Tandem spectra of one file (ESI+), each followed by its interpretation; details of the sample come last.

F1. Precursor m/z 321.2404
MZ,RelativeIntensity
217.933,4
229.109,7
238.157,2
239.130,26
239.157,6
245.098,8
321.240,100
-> Ion formula C18H34NaO3+; adduct and structure open. This ion alone may not settle the call. It comes off at 59 s.

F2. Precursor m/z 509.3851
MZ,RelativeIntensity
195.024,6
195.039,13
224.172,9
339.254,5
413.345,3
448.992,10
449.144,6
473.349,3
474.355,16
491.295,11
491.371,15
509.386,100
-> Ion formula probably C30H53O6+. This scan alone may not settle the call. It comes off at 67 s.

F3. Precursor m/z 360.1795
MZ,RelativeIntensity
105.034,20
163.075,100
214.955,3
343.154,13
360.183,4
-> Tentatively Di(propylene glycol) dibenzoate, CC(COCC(C)OC(=O)c1ccccc1)OC(=O)c1ccccc1 or a related isomer (C20H22O5, [M+NH4]+). It comes off at 59 s.
Possible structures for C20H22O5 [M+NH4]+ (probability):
  Di(propylene glycol) dibenzoate, CC(COCC(C)OC(=O)c1ccccc1)OC(=O)c1ccccc1, p=0.40
  3-(3-benzoyloxypropoxy)propyl benzoate, O=C(OCCCOCCCOC(=O)c1ccccc1)c1ccccc1, p=0.08
  2-(2-benzoyloxypropoxy)propyl benzoate, CC(COC(=O)c1ccccc1)OCC(C)OC(=O)c1ccccc1, p=0.04
  2-(1-benzoyloxypropan-2-yloxy)propyl benzoate, CC(COC(=O)c1ccccc1)OC(C)COC(=O)c1ccccc1, p=0.03
  other, p=0.45
Peak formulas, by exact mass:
  360.183 = C20H26NO5+ precursor
  343.154 = C20H23O5+ loss of NH3
  163.075 = C10H11O2+ loss of C10H15NO3
  105.034 = C7H5O+

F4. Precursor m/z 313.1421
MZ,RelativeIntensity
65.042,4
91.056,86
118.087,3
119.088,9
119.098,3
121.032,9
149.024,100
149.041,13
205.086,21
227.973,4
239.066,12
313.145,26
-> Likely Benzyl butyl phthalate, CCCCOC(=O)c1ccccc1C(=O)OCc1ccccc1 or a close isomer (C19H20O4, [M+H]+). This scan alone may not settle the call. It comes off at 63 s.
Possible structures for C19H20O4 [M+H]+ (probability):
  Benzyl butyl phthalate, CCCCOC(=O)c1ccccc1C(=O)OCc1ccccc1, p=0.76
  other, p=0.24
Peak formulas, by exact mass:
  313.145 = C19H21O4+ precursor
  205.086 = C12H13O3+ loss of C7H8O
  149.024 = C8H5O3+ loss of C11H16O

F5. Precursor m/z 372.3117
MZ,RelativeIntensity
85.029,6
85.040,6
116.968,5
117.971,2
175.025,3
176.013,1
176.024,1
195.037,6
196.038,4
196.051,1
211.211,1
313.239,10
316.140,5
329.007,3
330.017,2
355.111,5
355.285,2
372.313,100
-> Ion formula C21H42NO4+; adduct and structure open. This scan alone may not settle the call. It comes off at 60 s.

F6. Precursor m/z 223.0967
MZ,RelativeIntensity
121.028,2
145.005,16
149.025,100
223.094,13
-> Ion formula C12H15O4+; adduct and structure open. This scan alone may not settle the call. Much of the strong signal is not assigned to this ion. It comes off at 68 s.

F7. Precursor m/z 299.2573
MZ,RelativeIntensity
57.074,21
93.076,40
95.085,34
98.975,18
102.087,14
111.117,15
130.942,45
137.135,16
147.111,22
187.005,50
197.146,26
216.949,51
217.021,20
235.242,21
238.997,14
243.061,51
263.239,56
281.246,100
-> C18H35O3+; most likely C18H34O3 as [M+H]+. No structure assigned. Much of the strong signal is not assigned to this ion. It comes off at 69 s.

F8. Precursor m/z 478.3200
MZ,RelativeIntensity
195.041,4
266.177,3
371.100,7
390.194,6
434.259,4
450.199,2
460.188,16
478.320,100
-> Ion formula probably C33H40N3+. It comes off at 66 s.

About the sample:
Study organism: Homo sapiens/Rattus norvegicus
Study design: Plasma from obese breast cancer survivors in a clinical weight loss study (low carbohydrate or low fat diet) was profiled by LC-MS, alongside rat plasma and mammary fat pad tissue from a parallel weight loss model.
Method: QTOF positive mode
Dataset: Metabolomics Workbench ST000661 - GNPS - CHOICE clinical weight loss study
